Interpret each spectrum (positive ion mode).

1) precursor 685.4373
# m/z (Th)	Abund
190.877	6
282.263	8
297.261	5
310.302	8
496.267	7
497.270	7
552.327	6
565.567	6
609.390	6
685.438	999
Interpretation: Best ion formula, uncertain: C42H63NaO4P+. This ion alone may not settle the call. Observed at 439 s.

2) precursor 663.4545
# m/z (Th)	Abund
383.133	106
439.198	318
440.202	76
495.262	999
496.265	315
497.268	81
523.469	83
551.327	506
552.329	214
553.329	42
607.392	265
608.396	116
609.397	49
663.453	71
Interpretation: The ion is C42H64O4P+. This scan alone may not settle the call. Observed at 441 s.

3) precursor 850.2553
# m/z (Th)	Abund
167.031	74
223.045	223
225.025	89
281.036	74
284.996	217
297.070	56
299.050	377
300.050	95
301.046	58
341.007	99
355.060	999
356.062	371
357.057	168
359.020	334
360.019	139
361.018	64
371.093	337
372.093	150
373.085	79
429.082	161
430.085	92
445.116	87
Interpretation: Best ion formula, uncertain: C42H44NO18+. This ion alone may not settle the call. Estimated probability 0.78. Observed at 459 s.
Peak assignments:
223.045 C7H11O8+
225.025 C6H9O9+
284.996 C6H7NO12+•
360.019 C12H10NO12+
361.018 C16H9O10+
371.093 C23H15O5+
429.082 C21H17O10+

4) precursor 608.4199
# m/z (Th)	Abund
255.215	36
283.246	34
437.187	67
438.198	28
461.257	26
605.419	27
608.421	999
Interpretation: Best ion formula, uncertain: C31H64NO6P2+. This scan alone may not settle the call. Observed at 474 s.

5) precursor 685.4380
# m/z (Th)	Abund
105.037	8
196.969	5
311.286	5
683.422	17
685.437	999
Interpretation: The ion is C42H63NaO4P+. This ion alone may not settle the call. Observed at 495 s.

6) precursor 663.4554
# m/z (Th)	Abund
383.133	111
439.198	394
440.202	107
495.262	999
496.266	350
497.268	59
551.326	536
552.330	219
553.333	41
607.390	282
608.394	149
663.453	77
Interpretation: The ion is C42H64O4P+. This scan alone may not settle the call. Observed at 501 s.

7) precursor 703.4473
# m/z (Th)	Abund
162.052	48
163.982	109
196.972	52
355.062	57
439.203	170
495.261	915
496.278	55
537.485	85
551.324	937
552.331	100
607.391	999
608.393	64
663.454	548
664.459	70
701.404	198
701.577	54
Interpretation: Best ion formula, uncertain: C42H65NaO5P+. Estimated probability 0.87. Observed at 511 s.
Peak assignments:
439.203 C26H32O4P+
551.324 C32H49NaO4P+
607.391 C38H56O4P+ (loss of C4H9NaO)
663.454 C42H64O4P+ (loss of HNaO)

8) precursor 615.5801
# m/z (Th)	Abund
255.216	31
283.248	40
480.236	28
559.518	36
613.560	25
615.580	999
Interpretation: Best ion formula, uncertain: C38H76N2NaO2+. This scan alone may not settle the call. Observed at 531 s.

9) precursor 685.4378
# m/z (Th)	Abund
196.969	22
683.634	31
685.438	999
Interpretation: Best ion formula, uncertain: C42H63NaO4P+. This ion alone may not settle the call. Observed at 543 s.

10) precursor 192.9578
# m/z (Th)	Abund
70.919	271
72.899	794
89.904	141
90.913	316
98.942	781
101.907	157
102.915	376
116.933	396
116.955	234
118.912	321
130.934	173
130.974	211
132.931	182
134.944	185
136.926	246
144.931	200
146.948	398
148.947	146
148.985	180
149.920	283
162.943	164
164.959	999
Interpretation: Reads as inorganic or metal-containing ion. Estimated probability 0.80. Observed at 569 s.

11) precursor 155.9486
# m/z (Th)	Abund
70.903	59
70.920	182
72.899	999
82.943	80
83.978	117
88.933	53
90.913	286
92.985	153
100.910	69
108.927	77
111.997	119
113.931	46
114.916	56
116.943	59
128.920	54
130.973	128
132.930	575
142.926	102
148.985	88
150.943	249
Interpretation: Reads as inorganic or metal-containing ion. Estimated probability 0.80. Observed at 570 s.

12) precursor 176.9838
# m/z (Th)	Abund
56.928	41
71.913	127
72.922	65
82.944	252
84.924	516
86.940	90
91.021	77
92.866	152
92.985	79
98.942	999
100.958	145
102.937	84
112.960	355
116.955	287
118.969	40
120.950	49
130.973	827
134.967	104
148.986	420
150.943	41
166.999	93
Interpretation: Reads as inorganic or metal-containing ion. Estimated probability 0.80. Observed at 573 s.

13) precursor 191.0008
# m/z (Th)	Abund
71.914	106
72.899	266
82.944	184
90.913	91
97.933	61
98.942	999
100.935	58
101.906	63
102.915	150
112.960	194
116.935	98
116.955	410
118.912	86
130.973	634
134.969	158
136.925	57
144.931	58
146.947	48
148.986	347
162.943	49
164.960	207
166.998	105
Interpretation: Reads as inorganic or metal-containing ion. Estimated probability 0.80. Observed at 573 s.

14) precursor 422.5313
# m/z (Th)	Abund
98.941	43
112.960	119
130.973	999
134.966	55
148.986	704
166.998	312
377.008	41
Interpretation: Reads as inorganic or metal-containing ion. Estimated probability 0.80. Observed at 575 s.

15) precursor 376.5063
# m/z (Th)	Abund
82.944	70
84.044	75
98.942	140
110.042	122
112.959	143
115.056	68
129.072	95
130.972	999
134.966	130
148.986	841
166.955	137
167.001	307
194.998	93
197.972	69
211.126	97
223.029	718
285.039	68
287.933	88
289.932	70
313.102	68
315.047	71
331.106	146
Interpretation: Reads as inorganic or metal-containing ion. This scan alone may not settle the call. Estimated probability 0.77. Observed at 576 s.

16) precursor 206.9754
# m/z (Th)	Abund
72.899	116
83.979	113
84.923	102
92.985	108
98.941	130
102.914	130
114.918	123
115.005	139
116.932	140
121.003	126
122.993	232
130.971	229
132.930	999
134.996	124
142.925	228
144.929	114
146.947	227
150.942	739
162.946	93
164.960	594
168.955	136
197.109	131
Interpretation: Reads as inorganic or metal-containing ion. Estimated probability 0.80. Observed at 585 s.

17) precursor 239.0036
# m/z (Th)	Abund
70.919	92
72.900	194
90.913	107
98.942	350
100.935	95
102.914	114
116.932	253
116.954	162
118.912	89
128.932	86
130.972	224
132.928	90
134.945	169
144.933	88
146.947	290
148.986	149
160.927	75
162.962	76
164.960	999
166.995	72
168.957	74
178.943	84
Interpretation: Reads as inorganic or metal-containing ion. Estimated probability 0.80. Observed at 595 s.

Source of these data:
Sample origin: Staphylococcus sp.
Acquired on: impact HD
Study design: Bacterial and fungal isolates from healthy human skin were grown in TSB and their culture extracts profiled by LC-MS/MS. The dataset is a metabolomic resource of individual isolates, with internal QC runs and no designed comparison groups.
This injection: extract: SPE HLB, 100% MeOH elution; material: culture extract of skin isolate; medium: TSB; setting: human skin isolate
Dataset: Human Skin Microbiome Isolates
